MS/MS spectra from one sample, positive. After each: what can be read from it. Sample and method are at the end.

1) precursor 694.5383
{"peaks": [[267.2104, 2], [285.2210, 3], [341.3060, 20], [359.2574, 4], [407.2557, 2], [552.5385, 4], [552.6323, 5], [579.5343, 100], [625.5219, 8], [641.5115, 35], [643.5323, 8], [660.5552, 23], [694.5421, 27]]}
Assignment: Tentative composition C37H77NO8P+. Observed at 465 s.

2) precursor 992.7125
{"peaks": [[184.0724, 13, "C5H15NO4P+"], [579.5372, 2], [813.6849, 26], [989.5455, 1], [992.7106, 100, "C60H99NO8P+ (precursor)"]]}
Assignment: Tentative composition C60H99NO8P+. Confidence 0.54. Observed at 466 s.

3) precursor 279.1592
{"peaks": [[121.0285, 10, "C7H5O2+"], [149.0229, 100, "C8H5O3+"], [205.0858, 18, "C12H13O3+ (loss of C4H10O)"], [279.1599, 14, "C16H23O4+ (precursor)"]]}
Assignment: C16H23O4+; most likely C16H22O4 as [M+H]+. No structure assigned. Confidence 0.89. Observed at 467 s.
Ranked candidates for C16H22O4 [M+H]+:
- Octyl hydrogen phthalate, CCCCCCCCOC(=O)c1ccccc1C(=O)O 0.41
- Dibutyl phthalate, CCCCOC(=O)c1ccccc1C(=O)OCCCC 0.11
- Diisobutyl phthalate, CC(C)COC(=O)c1ccccc1C(=O)OCC(C)C 0.04
- Butyl isobutyl phthalate, CCCCOC(=O)c1ccccc1C(=O)OCC(C)C 0.03
- none of these 0.41

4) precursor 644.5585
{"peaks": [[227.1787, 2], [269.2256, 2], [293.2262, 8, "C22H29+"], [311.2376, 15, "C22H31O+"], [329.2475, 2], [385.2736, 14], [387.2908, 2], [551.5039, 57, "C35H67O4+ (loss of C6H7N)"], [551.6339, 100], [609.5272, 15, "C41H69O3+ (loss of H2O + NH3)"], [627.5317, 38, "C41H71O4+ (loss of NH3)"], [644.5593, 34, "C41H74NO4+ (precursor)"]]}
Assignment: Tentative composition C41H74NO4+. A better scan would help confirm this. Confidence 0.78. Observed at 472 s.

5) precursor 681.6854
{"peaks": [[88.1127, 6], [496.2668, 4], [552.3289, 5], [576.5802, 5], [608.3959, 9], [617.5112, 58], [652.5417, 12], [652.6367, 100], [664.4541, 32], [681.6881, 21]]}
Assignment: Reads as inorganic or metal-containing ion. Confidence 0.80. Observed at 478 s.

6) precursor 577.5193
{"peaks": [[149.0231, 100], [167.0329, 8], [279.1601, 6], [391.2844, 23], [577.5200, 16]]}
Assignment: Tentative composition C37H69O4+. Observed at 479 s.

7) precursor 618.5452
{"peaks": [[149.0222, 55, "C8H5O3+"], [167.0353, 6], [240.2669, 3], [264.2733, 5], [265.2715, 6], [269.2258, 3], [279.1599, 11, "C16H23O4+"], [361.2753, 21, "C23H37O3+"], [391.2848, 43, "C24H39O4+"], [577.3278, 3], [577.3817, 3], [577.5211, 100, "C37H69O4+ (loss of C2H3N)"], [601.5171, 7, "C39H69O4+ (loss of NH3)"]]}
Assignment: Tentative composition C39H72NO4+. Confidence 0.79. Observed at 479 s.

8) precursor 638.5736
{"peaks": [[250.2520, 6, "C17H32N+"], [262.2528, 59, "C18H32N+"], [263.2353, 3], [280.2638, 8, "C18H34NO+"], [313.2722, 8, "C19H37O3+"], [337.2731, 26, "C21H37O3+"], [339.2892, 11, "C21H39O3+"], [340.3593, 2], [341.3047, 30, "C21H41O3+"], [365.3033, 8, "C23H41O3+"], [572.5750, 3], [584.5732, 13], [602.5869, 100], [603.5334, 59, "C39H71O4+ (loss of H2O + NH3)"], [620.5969, 20], [621.3110, 3], [621.5466, 5, "C39H73O5+ (loss of NH3)"], [638.5716, 50, "C39H76NO5+ (precursor)"]]}
Assignment: Composition C39H76NO5+; not identified further. Confidence 1.00. Observed at 483 s.

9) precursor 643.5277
{"peaks": [[262.2544, 12], [263.2384, 3], [280.2628, 3], [313.2743, 11, "C19H37O3+"], [337.2747, 38, "C21H37O3+"], [339.2892, 16], [341.3046, 45, "C21H41O3+"], [365.3035, 11], [584.5750, 6], [602.5865, 66], [603.5345, 100], [620.5991, 14], [621.3073, 7], [621.5422, 7], [638.5684, 65]]}
Assignment: C39H72NaO5+; most likely C39H72O5 as [M+Na]+. No structure assigned. Confidence 0.73. Observed at 483 s.

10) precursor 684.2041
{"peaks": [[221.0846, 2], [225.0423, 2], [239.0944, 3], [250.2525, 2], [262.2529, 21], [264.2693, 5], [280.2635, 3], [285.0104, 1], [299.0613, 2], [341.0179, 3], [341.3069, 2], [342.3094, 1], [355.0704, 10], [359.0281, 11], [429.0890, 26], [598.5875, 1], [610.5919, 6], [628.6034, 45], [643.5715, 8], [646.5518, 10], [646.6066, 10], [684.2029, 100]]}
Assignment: Reads as siloxane background ion. A better scan would help confirm this. Confidence 0.93. Observed at 483 s.

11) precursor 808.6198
{"peaks": [[184.0716, 2], [355.0695, 3], [359.0295, 6], [361.2735, 12, "C23H37O3+"], [389.3019, 19, "C25H41O3+"], [392.2920, 10], [417.3338, 4, "C27H45O3+"], [420.3204, 9, "C22H47NO4P+"], [429.0867, 11], [484.2812, 1], [512.3095, 1], [611.5421, 5, "C41H71O3+"], [628.6056, 7, "C42H78NO2+"], [646.5552, 2], [646.5969, 2], [667.6017, 6, "C45H79O3+"], [684.2028, 42], [684.5009, 10, "C38H71NO7P+"], [684.5743, 2], [703.5980, 54, "C41H84O6P+"], [752.5588, 29, "C43H79NO7P+ (loss of C4H8)"], [808.6199, 100, "C47H87NO7P+ (precursor)"]]}
Assignment: Tentative composition C47H87NO7P+. Confidence 0.59. Observed at 483 s.

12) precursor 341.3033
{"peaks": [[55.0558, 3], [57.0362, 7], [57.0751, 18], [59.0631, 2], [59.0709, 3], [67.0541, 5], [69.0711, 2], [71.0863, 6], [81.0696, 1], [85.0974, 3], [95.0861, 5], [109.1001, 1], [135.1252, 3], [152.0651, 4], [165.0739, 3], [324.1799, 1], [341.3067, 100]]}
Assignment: Tentative composition C21H41O3+. Possibly formed in the source. Observed at 484 s.

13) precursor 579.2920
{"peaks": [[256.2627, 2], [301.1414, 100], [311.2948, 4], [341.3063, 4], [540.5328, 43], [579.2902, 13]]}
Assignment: Composition C32H44NaO8+; not identified further. A better scan would help confirm this. Confidence 0.94. Observed at 484 s.

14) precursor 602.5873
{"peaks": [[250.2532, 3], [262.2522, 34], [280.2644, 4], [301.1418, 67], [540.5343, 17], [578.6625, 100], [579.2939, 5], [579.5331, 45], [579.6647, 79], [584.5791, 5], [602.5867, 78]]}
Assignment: Tentative composition C40H76NO2+. Much of the strong signal is not assigned to this ion. Observed at 484 s.

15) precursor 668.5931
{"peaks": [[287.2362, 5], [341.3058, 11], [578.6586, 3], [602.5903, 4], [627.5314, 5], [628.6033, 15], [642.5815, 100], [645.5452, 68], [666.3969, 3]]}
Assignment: Composition C42H79NNaO3+; not identified further. Another ion of the same compound would help confirm this. Observed at 485 s.

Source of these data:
Sample origin: Mus musculus
Run details: method: QTOF positive mode; material: retinal tissue; genotype: ABCA1/ABCG1 double knockout, RPE specific (Tyrosinase Cre); sex: male; time: 1 year old
Study: Metabolomics Workbench ST000681 - GNPS - Retinal tissue knockout to study efflux of cholesterol (AGCA1/G1 double KO - TY and LysM cre)
